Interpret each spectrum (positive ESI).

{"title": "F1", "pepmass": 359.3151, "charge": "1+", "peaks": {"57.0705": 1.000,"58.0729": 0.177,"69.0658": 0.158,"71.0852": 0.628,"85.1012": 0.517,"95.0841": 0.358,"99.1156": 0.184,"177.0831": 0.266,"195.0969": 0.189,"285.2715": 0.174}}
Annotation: Tentatively the lipid MG 18:0 (C21H42O4, [M+H]+). (p = 0.58).
Annotated peaks: 57.0705: C4H9+; 71.0852: C5H11+; 85.1012: C6H13+; 99.1156: C7H15+

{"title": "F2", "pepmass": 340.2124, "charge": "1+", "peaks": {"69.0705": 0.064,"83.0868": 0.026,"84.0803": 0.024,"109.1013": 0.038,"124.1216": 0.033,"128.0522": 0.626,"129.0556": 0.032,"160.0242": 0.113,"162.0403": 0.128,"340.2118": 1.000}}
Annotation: Small ions: 109.1013 C8H13+, 69.0705 C5H9+.

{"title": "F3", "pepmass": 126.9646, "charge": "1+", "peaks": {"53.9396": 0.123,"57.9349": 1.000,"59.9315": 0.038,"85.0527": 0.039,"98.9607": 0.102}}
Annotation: Reads as inorganic or metal-containing ion. (p = 0.80).

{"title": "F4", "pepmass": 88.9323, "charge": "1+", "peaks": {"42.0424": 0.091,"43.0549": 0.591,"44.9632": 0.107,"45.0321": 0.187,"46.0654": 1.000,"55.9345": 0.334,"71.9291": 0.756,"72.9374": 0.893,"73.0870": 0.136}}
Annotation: Likely iron adduct ion: FeHO2+. (p = 0.97).

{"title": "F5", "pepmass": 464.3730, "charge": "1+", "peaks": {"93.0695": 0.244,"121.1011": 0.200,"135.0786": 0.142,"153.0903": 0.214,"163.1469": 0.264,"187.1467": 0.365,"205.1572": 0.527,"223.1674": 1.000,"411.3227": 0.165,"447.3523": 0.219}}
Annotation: Composition C28H50NO4+; not identified further. This scan alone may not settle the call. (p = 0.94).
Annotated peaks: 93.0695: C7H9+; 121.1011: C9H13+; 153.0903: C9H13O2+; 163.1469: C12H19+; 187.1467: C14H19+; 205.1572: C14H21O+; 223.1674: C14H23O2+; 411.3227: C28H43O2+ (loss of 2 H2O + NH3)

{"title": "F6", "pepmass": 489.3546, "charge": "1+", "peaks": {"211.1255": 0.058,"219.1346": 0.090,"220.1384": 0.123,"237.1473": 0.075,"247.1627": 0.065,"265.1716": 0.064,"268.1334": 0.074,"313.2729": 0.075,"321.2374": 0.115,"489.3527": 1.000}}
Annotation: No confident match or formula.

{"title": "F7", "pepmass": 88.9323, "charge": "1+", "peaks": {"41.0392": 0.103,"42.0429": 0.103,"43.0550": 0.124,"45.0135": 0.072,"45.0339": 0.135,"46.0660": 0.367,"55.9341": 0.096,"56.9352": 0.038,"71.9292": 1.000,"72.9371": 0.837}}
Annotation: Likely iron adduct ion: FeHO2+. (p = 0.97).

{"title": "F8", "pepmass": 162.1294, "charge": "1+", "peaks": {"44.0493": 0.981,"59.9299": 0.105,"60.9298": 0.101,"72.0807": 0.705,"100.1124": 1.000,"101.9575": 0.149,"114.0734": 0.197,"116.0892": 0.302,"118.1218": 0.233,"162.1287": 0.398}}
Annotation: Small ions: 100.1124 C6H14N+, 72.0807 C4H10N+, 44.0493 C2H6N+.

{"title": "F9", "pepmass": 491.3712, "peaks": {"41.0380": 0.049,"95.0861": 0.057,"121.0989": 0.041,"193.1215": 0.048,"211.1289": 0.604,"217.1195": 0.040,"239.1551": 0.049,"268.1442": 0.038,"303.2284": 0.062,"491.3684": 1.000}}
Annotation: Small ions: 95.0861 C7H11+, 41.0380 C3H5+.

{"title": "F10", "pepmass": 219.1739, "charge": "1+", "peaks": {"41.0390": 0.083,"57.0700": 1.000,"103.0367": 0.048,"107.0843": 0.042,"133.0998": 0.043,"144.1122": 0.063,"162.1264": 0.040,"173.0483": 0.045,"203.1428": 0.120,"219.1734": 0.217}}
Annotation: C15H23O+; most likely C15H22O as [M+H]+. No structure assigned. This scan alone may not settle the call. (p = 0.71).
Annotated peaks: 41.0390: C3H5+; 57.0700: C4H9+; 107.0843: C8H11+; 203.1428: C14H19O+ (loss of CH4); 219.1734: C15H23O+ (precursor)

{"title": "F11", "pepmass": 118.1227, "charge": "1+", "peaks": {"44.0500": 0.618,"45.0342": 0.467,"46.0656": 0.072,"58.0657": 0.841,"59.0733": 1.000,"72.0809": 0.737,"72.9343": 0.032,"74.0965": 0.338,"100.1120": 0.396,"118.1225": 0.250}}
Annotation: Likely N,N-Diethylethanolamine, CCN(CC)CCO (C6H15NO, [M+H]+). (p = 0.80).
Annotated peaks: 44.0500: C2H6N+ (loss of C4H10O); 45.0342: C2H5O+ (loss of C4H11N); 46.0656: C2H8N+ (loss of C4H8O); 58.0657: C3H8N+ (loss of C3H8O); 72.0809: C4H10N+ (loss of C2H6O); 74.0965: C4H12N+ (loss of C2H4O); 100.1120: C6H14N+ (loss of H2O); 118.1225: C6H16NO+ (precursor)
Structure candidates for C6H15NO [M+H]+, most likely first: N,N-Diethylethanolamine, CCN(CC)CCO 0.80; other 0.20

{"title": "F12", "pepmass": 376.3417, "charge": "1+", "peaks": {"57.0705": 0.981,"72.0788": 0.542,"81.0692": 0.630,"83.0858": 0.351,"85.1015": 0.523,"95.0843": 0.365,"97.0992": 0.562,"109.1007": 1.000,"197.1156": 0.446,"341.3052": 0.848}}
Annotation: C21H46NO4+; most likely C21H42O4 as [M+NH4]+. No structure assigned. (p = 0.78).
Annotated peaks: 57.0705: C4H9+; 81.0692: C6H9+; 83.0858: C6H11+; 85.1015: C6H13+; 95.0843: C7H11+; 109.1007: C8H13+; 341.3052: C21H41O3+ (loss of H2O + NH3)

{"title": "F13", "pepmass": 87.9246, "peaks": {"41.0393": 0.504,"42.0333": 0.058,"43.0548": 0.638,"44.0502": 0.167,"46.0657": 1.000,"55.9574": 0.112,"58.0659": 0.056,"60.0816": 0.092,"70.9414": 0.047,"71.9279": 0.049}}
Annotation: Not annotated.

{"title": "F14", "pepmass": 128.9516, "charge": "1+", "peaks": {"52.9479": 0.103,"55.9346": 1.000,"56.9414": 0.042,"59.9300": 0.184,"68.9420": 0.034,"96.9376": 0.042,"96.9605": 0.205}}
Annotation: Reads as inorganic or metal-containing ion. (p = 0.80).

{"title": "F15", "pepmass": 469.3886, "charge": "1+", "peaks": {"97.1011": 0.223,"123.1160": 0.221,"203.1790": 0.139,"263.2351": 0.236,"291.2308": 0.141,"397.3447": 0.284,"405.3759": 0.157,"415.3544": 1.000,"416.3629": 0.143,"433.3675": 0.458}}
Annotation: Ion formula probably C28H53O5+. (p = 0.62).
Annotated peaks: 97.1011: C7H13+; 123.1160: C9H15+; 203.1790: C15H23+; 263.2351: C18H31O+; 397.3447: C28H45O+ (loss of H8O4); 415.3544: C28H47O2+ (loss of 3 H2O); 416.3629: C28H48O2+•; 433.3675: C28H49O3+ (loss of 2 H2O)

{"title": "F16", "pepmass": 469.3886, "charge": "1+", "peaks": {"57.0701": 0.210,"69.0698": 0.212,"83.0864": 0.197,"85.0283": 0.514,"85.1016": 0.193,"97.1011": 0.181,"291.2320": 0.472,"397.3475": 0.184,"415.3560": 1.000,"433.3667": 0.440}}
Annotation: Losses from the precursor: 2 H2O to 433.3667, 3 H2O to 415.3560. Tentative formulas, best first: C28H53O5+, score 0.77. Top candidate: [M+H]+ of C28H52O5. Assuming C28H53O5+: main product ions: 433.3667 C28H49O3+, 415.3560 C28H47O2+, 397.3475 C28H45O+, 97.1011 C7H13+, 85.1016 C6H13+, 85.0283 C4H5O2+, 69.0698 C5H9+, 57.0701 C4H9+.

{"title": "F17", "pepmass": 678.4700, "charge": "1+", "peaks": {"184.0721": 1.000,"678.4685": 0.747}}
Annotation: Ion formula probably C35H69NO9P+. (p = 0.88).
Annotated peaks: 184.0721: C5H15NO4P+; 678.4685: C35H69NO9P+ (precursor)

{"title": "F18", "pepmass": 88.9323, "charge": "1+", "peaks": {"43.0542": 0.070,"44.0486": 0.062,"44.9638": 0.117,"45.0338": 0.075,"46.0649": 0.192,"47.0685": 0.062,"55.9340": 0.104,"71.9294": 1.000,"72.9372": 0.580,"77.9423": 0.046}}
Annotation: Reads as inorganic or metal-containing ion. (p = 0.80).

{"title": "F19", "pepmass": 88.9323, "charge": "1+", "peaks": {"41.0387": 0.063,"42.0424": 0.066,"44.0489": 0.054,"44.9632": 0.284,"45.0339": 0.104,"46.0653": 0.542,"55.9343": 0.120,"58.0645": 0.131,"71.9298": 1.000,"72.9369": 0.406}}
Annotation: Likely iron adduct ion: FeHO2+. (p = 0.97).

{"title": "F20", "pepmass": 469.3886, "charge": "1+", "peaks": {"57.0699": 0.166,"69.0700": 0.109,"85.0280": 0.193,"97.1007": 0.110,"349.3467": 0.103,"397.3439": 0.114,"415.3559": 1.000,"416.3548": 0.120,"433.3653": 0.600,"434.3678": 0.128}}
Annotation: Losses from the precursor: 2 H2O to 433.3653, 3 H2O to 415.3559. Tentative formulas, best first: C28H53O5+, score 0.81. Top candidate: [M+H]+ of C28H52O5. Assuming C28H53O5+: main product ions: 433.3653 C28H49O3+, 415.3559 C28H47O2+, 397.3439 C28H45O+, 349.3467 C24H45O+, 97.1007 C7H13+, 85.0280 C4H5O2+, 69.0700 C5H9+, 57.0699 C4H9+.

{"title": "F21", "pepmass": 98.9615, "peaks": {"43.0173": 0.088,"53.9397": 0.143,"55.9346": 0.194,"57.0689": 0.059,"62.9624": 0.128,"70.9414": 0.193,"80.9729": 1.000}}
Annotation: Reads as inorganic or metal-containing ion. (p = 0.80).

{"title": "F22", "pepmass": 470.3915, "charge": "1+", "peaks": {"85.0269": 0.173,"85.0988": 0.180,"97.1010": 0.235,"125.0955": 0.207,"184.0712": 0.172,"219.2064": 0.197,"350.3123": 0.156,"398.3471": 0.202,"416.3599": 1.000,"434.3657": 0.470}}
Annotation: Ion formula probably C28H53O5+. The selected precursor is its M+1 isotope peak.

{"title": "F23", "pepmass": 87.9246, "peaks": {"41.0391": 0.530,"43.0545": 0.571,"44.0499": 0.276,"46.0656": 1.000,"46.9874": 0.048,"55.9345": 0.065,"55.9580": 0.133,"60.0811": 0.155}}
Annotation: Unknown.

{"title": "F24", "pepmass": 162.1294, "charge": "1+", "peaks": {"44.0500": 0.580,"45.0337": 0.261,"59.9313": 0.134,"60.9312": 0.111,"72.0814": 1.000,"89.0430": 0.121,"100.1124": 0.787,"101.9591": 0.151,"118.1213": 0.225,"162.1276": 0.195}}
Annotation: Small ions: 44.0500 C2H6N+.

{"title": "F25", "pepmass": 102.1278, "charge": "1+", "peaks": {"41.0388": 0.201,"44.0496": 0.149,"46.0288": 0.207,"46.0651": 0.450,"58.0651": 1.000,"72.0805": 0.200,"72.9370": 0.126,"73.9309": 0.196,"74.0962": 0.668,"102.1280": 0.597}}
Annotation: Likely Triethylamine, CCN(CC)CC (C6H15N, [M+H]+). (p = 0.79).
Annotated peaks: 41.0388: C3H5+ (loss of C3H11N); 44.0496: C2H6N+ (loss of C4H10); 46.0651: C2H8N+ (loss of C4H8); 58.0651: C3H8N+ (loss of C3H8); 72.0805: C4H10N+ (loss of C2H6); 74.0962: C4H12N+ (loss of C2H4); 102.1280: C6H16N+ (precursor)
Structure candidates for C6H15N [M+H]+, most likely first: Triethylamine, CCN(CC)CC 0.79; other 0.21

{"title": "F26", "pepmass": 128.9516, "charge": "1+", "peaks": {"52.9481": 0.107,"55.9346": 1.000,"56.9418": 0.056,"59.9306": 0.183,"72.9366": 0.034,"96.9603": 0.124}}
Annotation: Reads as inorganic or metal-containing ion. (p = 0.80).

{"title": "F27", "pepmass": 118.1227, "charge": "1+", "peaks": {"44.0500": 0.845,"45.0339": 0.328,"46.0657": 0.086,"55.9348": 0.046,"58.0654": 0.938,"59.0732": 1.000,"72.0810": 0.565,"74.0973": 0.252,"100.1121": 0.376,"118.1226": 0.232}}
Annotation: Likely N,N-Diethylethanolamine, CCN(CC)CCO (C6H15NO, [M+H]+). (p = 0.80).
Annotated peaks: 44.0500: C2H6N+ (loss of C4H10O); 45.0339: C2H5O+ (loss of C4H11N); 46.0657: C2H8N+ (loss of C4H8O); 58.0654: C3H8N+ (loss of C3H8O); 72.0810: C4H10N+ (loss of C2H6O); 100.1121: C6H14N+ (loss of H2O); 118.1226: C6H16NO+ (precursor)
Structure candidates for C6H15NO [M+H]+, most likely first: N,N-Diethylethanolamine, CCN(CC)CCO 0.80; other 0.20

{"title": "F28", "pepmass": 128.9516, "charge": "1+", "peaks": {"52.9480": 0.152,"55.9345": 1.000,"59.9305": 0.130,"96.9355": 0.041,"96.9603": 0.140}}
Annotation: Reads as inorganic or metal-containing ion. (p = 0.80).

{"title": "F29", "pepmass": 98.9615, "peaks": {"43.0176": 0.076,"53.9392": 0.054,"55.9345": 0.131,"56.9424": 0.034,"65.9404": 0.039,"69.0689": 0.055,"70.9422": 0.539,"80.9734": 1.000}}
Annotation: Reads as inorganic or metal-containing ion. (p = 0.80).

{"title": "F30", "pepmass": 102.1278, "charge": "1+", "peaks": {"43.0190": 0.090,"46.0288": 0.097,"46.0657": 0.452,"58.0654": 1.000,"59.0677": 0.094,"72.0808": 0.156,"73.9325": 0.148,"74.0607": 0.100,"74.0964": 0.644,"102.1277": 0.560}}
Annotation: Likely Triethylamine, CCN(CC)CC (C6H15N, [M+H]+). Class: Organonitrogen compounds. (p = 0.79).
Annotated peaks: 46.0657: C2H8N+ (loss of C4H8); 58.0654: C3H8N+ (loss of C3H8); 72.0808: C4H10N+ (loss of C2H6); 74.0964: C4H12N+ (loss of C2H4); 102.1277: C6H16N+ (precursor)
Structure candidates for C6H15N [M+H]+, most likely first: Triethylamine, CCN(CC)CC 0.79; other 0.21

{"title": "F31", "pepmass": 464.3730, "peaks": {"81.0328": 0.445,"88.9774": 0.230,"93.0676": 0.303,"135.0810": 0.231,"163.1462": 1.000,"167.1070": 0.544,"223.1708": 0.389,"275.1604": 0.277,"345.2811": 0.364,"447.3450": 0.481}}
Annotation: Ion formula probably C28H50NO4+.

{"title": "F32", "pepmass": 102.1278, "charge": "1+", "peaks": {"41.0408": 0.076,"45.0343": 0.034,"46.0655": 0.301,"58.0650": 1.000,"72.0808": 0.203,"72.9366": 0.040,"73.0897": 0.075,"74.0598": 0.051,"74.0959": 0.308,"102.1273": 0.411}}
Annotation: Likely Triethylamine, CCN(CC)CC (C6H15N, [M+H]+). Class: Organonitrogen compounds. (p = 0.80).
Annotated peaks: 46.0655: C2H8N+ (loss of C4H8); 58.0650: C3H8N+ (loss of C3H8); 72.0808: C4H10N+ (loss of C2H6); 74.0959: C4H12N+ (loss of C2H4); 102.1273: C6H16N+ (precursor)
Structure candidates for C6H15N [M+H]+, most likely first: Triethylamine, CCN(CC)CC 0.80; other 0.20

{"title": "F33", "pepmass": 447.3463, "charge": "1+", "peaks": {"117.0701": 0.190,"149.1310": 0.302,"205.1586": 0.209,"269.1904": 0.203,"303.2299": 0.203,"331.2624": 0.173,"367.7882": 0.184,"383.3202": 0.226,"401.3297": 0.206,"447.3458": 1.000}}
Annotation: Ion formula probably C28H47O4+. Much of the strong signal is not assigned to this ion.

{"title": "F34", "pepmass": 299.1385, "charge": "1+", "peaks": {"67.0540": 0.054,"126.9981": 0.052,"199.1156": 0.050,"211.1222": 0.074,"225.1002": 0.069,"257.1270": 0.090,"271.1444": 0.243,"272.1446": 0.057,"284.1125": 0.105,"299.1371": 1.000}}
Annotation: Ion formula probably C17H19N2O3+.

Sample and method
Sample origin: Homo sapiens
Instrument: 6545 Q-TOF LC/MS
Data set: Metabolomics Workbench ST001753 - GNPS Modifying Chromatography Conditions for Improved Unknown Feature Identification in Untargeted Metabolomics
